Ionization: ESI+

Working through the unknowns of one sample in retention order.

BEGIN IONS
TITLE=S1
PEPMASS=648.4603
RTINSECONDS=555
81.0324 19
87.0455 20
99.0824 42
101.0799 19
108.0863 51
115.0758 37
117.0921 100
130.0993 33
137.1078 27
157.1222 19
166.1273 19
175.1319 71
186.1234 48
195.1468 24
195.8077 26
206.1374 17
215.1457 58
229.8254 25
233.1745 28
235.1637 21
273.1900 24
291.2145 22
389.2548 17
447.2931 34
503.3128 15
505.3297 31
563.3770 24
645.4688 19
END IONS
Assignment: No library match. Formula: undetermined. By mass alone: 157.1222 C9H17O2+, 137.1078 C8H13N2+.

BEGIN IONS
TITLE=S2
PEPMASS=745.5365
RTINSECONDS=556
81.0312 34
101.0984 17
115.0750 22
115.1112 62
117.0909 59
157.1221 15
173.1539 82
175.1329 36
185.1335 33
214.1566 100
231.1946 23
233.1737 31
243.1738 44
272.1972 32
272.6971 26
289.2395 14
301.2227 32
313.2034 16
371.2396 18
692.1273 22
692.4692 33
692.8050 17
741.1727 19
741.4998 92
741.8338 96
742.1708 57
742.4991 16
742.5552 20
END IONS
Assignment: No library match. Formula: undetermined. By mass alone: 173.1539 C10H21O2+, 157.1221 C9H17O2+, 117.0909 C6H13O2+, 115.0750 C6H11O2+.

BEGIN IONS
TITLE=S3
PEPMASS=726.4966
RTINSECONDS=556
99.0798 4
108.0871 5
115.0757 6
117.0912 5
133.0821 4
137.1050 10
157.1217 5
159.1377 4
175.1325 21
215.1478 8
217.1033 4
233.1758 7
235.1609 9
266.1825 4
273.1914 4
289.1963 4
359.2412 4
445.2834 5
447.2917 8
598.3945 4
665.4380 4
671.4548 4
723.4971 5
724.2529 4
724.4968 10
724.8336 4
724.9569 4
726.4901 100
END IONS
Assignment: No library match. Formula: undetermined. By mass alone: 159.1377 C9H19O2+, 117.0912 C6H13O2+, 115.0757 C6H11O2+.

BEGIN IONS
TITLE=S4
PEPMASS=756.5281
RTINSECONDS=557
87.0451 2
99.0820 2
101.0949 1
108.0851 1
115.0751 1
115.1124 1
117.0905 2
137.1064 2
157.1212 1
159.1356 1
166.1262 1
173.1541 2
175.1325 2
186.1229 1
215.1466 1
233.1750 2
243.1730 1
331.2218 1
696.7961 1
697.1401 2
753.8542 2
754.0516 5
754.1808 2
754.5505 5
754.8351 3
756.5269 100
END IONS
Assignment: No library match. Formula: undetermined. By mass alone: 173.1541 C10H21O2+, 117.0905 C6H13O2+, 115.0751 C6H11O2+.

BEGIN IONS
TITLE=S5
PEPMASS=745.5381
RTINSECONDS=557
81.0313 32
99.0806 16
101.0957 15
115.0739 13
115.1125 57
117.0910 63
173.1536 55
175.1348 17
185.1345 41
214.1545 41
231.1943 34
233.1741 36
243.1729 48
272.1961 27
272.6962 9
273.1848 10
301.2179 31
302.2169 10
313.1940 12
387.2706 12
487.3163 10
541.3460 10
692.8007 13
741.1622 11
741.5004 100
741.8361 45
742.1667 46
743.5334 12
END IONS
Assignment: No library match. Formula: undetermined. By mass alone: 173.1536 C10H21O2+, 117.0910 C6H13O2+, 101.0957 C6H13O+, 99.0806 C6H11O+.

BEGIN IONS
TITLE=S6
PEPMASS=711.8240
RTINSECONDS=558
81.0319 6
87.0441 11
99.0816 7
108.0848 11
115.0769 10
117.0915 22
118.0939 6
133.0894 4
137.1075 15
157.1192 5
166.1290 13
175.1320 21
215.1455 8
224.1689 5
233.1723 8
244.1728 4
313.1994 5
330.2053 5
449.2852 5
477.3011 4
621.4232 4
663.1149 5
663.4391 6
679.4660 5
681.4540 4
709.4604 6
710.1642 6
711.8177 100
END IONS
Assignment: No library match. Formula: undetermined. By mass alone: 137.1075 C8H13N2+, 117.0915 C6H13O2+, 87.0441 C4H7O2+.

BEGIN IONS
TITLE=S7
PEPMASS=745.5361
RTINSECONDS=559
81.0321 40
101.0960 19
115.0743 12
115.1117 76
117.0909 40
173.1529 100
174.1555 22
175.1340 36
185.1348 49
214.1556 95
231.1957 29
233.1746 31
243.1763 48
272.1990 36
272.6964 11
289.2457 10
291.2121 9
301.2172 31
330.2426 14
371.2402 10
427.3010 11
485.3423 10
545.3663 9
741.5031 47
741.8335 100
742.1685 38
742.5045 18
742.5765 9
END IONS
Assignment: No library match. Formula: undetermined. By mass alone: 117.0909 C6H13O2+, 115.1117 C7H15O+, 101.0960 C6H13O+.

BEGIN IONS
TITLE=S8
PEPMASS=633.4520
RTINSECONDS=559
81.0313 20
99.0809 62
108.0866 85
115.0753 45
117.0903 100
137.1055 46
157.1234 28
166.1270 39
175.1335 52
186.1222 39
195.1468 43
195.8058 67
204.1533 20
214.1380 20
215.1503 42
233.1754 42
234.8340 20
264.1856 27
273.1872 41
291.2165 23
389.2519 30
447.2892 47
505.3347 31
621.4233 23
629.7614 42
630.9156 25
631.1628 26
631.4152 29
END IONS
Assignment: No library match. Formula: undetermined. By mass alone: 115.0753 C6H11O2+, 99.0809 C6H11O+.

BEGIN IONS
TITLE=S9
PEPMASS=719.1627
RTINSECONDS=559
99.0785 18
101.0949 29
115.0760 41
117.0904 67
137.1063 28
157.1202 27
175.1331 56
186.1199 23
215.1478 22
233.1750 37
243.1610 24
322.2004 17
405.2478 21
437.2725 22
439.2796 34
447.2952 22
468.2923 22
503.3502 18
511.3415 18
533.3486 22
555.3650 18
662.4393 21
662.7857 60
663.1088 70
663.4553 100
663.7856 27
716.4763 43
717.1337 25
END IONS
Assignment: Best ion formula, uncertain: C36H31O16+. This scan alone may not settle the call. Much of the strong signal is not assigned to this ion.

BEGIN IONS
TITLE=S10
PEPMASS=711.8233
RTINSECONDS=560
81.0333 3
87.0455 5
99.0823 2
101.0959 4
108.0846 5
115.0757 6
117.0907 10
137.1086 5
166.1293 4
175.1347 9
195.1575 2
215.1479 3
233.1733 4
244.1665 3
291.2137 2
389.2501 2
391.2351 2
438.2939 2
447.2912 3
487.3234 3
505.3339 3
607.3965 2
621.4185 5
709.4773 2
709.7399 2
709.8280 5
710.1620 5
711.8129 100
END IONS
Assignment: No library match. Formula: undetermined. By mass alone: 117.0907 C6H13O2+, 115.0757 C6H11O2+, 101.0959 C6H13O+, 81.0333 C5H5O+.

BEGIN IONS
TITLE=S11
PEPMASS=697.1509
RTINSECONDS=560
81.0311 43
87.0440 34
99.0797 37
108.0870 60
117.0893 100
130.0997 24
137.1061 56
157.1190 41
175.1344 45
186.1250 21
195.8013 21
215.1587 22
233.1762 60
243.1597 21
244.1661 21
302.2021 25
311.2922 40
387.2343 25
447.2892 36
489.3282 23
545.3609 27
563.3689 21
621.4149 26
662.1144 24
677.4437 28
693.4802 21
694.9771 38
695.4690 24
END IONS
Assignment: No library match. Formula: undetermined. Losses from the precursor: H2O + NH3 to 662.1144. By mass alone: 87.0440 C4H7O2+.

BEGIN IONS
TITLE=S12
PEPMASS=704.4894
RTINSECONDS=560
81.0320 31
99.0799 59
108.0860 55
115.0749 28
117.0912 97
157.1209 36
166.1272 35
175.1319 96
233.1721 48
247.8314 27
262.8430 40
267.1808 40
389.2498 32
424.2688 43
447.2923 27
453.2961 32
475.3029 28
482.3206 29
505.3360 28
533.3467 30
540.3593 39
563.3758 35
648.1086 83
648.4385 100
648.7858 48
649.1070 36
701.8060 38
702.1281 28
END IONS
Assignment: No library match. Formula: undetermined. By mass alone: 117.0912 C6H13O2+.

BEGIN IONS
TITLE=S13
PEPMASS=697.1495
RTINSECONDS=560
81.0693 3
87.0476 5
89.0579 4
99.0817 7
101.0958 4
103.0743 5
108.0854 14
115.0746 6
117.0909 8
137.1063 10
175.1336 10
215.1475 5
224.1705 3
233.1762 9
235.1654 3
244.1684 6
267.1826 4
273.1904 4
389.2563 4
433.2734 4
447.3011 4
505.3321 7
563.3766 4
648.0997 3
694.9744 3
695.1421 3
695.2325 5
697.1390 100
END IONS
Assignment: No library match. Formula: undetermined. By mass alone: 117.0909 C6H13O2+, 101.0958 C6H13O+.

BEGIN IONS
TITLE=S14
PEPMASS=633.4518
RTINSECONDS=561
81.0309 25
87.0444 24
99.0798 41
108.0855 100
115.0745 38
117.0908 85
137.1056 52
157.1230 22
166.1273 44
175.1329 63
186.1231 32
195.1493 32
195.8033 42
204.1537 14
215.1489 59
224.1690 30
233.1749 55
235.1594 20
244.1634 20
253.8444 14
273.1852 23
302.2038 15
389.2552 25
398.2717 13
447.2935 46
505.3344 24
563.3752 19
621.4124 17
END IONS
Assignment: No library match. Formula: undetermined. By mass alone: 117.0908 C6H13O2+, 87.0444 C4H7O2+.

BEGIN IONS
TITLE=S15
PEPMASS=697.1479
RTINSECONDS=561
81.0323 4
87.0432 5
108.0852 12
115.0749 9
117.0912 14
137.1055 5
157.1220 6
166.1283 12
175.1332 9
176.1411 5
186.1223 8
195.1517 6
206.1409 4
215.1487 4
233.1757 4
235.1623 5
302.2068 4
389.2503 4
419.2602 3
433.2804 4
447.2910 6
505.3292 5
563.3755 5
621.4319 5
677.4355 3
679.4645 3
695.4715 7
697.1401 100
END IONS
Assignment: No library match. Formula: undetermined. By mass alone: 157.1220 C9H17O2+, 117.0912 C6H13O2+, 115.0749 C6H11O2+.

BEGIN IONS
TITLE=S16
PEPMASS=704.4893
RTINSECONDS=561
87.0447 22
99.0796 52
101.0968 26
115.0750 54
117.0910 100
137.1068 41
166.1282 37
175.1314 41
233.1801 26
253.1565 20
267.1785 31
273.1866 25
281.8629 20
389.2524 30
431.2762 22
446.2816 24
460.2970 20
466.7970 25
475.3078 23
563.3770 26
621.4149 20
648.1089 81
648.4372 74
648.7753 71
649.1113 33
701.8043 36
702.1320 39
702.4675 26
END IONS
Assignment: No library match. Formula: undetermined. By mass alone: 117.0910 C6H13O2+, 115.0750 C6H11O2+.

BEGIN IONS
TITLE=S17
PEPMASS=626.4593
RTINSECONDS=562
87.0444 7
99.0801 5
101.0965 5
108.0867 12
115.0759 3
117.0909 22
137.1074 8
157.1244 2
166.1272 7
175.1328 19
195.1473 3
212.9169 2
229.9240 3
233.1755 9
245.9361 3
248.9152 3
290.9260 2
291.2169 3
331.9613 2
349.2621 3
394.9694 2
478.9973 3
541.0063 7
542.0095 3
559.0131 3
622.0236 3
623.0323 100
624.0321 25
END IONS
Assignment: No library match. Formula: undetermined. By mass alone: 137.1074 C8H13N2+, 117.0909 C6H13O2+, 87.0444 C4H7O2+.

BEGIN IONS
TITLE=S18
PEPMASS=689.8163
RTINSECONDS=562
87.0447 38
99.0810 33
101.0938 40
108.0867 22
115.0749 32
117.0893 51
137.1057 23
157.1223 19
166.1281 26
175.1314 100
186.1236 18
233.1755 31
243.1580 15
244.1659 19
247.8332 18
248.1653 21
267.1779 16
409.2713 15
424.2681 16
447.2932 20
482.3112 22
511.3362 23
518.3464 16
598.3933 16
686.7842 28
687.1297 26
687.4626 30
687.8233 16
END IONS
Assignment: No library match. Formula: undetermined. By mass alone: 157.1223 C9H17O2+, 115.0749 C6H11O2+.

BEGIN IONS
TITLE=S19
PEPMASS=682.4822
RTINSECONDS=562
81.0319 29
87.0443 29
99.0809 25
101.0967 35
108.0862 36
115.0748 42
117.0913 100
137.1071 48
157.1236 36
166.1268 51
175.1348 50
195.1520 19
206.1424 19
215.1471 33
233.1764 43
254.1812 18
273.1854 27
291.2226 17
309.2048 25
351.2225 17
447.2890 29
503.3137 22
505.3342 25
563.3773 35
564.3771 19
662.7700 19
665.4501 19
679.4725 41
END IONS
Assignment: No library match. Formula: undetermined. By mass alone: 137.1071 C8H13N2+, 117.0913 C6H13O2+, 87.0443 C4H7O2+.
